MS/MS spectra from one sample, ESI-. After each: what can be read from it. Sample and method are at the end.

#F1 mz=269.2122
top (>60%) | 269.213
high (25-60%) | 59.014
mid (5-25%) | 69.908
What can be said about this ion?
Ion formula probably C16H29O3-. A better scan would help confirm this. The spectrum may be mixed. tR 24.5 min. Collision energy 30.
Peak assignments: m/z 269.213 C16H29O3- precursor; m/z 59.014 C2H3O2-

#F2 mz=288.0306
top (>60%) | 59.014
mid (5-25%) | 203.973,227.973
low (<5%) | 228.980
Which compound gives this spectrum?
Formula candidates: C7H15NO7PS- (score 0.12, explains 87%). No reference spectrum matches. The spectrum may be mixed. tR 25.8 min. Collision energy 30.

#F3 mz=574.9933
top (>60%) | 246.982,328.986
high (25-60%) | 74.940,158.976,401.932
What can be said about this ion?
Likely inorganic or metal-containing ion. tR 26.5 min. Collision energy 30.

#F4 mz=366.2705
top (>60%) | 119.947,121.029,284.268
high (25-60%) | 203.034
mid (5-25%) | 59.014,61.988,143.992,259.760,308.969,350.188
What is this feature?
Formula: undetermined. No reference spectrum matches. The spectrum may be mixed. tR 24.9 min. Collision energy 30.

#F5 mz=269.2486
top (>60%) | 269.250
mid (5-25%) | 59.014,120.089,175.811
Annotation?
The ion is C17H33O2-. A better scan would help confirm this. The spectrum may be mixed. tR 24.5 min. Collision energy 30.

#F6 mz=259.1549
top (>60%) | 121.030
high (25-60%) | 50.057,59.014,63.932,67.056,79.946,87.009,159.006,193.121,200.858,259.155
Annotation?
Ion formula probably C13H23O5-. The spectrum may be mixed. tR 23.3 min. Collision energy 30.
Peak assignments: m/z 259.155 C13H23O5- precursor; m/z 121.030 C7H5O2-; m/z 87.009 C3H3O3-; m/z 67.056 C5H7-; m/z 59.014 C2H3O2-

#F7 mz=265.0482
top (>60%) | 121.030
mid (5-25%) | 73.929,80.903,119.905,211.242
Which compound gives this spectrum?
Formula candidates: C9H14O7P- (score 0.57, explains 44%). Top candidate: [M-H]- of C9H15O7P. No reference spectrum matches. tR 23.9 min. Collision energy 30.

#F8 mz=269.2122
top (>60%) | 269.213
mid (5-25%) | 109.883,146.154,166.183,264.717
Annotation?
Ion formula probably C16H29O3-. A better scan would help confirm this. The spectrum may be mixed. tR 23.3 min. Collision energy 30.

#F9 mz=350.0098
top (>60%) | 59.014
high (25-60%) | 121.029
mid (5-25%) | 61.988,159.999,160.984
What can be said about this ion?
Formula candidates: C10H9FN3O8S- (score 0.08, explains 100%). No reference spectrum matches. The spectrum may be mixed. tR 26.3 min. Collision energy 30.

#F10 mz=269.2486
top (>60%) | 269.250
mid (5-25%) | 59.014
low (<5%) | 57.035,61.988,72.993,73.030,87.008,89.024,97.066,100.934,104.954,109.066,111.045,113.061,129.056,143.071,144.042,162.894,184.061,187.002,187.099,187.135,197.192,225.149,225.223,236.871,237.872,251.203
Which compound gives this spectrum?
The ion is C17H33O2-. tR 23.5 min. Collision energy 30.

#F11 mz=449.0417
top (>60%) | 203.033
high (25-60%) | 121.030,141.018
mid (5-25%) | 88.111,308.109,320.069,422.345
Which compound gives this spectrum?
Formula candidates: C17H15N4O7P2- (score 0.19, explains 71%). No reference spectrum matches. tR 25.2 min. Collision energy 30.

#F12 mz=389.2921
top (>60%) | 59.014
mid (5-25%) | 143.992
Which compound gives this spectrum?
The ion is C21H41O6-. A better scan would help confirm this. The spectrum may be mixed. tR 24.5 min. Collision energy 30.
Peak assignments: m/z 59.014 C2H3O2-

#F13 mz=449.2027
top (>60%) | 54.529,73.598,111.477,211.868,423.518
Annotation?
Ion formula probably C20H33O11-. Another ion of the same compound would help confirm this. Some main peaks are unassigned, so the spectrum may be mixed. The spectrum may be mixed. tR 26.4 min. Collision energy 30.

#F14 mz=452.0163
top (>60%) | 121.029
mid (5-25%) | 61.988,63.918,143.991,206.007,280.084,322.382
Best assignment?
Formula: undetermined. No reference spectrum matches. The spectrum may be mixed. tR 24.7 min. Collision energy 30.

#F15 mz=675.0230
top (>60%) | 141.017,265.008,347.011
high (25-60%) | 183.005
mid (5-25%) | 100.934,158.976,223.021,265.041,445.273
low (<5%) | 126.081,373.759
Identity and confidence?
Formula: undetermined. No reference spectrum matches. tR 26.4 min. Collision energy 30.

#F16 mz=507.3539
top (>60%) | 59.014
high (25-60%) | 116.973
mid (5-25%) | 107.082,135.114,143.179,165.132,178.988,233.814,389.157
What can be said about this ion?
Formula: undetermined. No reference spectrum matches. tR 24.7 min. Collision energy 30.

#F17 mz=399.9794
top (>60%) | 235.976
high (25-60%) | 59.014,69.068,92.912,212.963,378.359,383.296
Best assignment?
Reads as salt cluster ion (C8H14NO10PNa2K-). A better scan would help confirm this. The spectrum may be mixed. tR 24.9 min. Collision energy 30.

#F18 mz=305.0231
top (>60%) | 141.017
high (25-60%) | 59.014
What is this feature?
Reads as salt cluster ion (C8H12O8Na3-). tR 23.3 min. Collision energy 30.

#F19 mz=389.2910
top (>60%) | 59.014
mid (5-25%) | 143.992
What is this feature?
Ion formula probably C21H41O6-. The spectrum may be mixed. tR 24.2 min. Collision energy 30.
Peak assignments: m/z 59.014 C2H3O2-

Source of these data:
Sample origin: Caenorhabditis elegans
Instrument: Thermo Orbitrap ID-X Tribrid
Study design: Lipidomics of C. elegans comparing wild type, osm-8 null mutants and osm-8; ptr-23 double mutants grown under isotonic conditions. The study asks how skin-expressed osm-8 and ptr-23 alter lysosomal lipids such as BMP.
Genotype: osm-8(dr170) mutant
Medium: NGM plates with OP50, 51 mM NaCl
Time: day 1 adult
Material: whole worms (day 1 adults)
Method: negative mode lipidomics, C18
Project: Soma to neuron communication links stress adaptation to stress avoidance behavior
